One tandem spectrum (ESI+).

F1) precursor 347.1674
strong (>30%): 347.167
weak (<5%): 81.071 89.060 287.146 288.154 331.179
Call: C14H28NaO8+; most likely C14H28O8 as [M+Na]+. No structure assigned. This ion alone may not settle the call. Elutes at 127 s.
Peak formulas, by exact mass: 347.167: precursor; 287.146: C12H24NaO6+ loss of C2H4O2; 89.060: C4H9O2+; 81.071: C6H9+

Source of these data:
Organism or sample type: Homo sapiens
MS platform: Q Exactive
Preparation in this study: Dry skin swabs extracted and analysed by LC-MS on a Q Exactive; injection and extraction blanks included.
Clinical group: post rupture
Material: skin swab, left hip (dry swab)
Time: 6 days since placement
Dataset: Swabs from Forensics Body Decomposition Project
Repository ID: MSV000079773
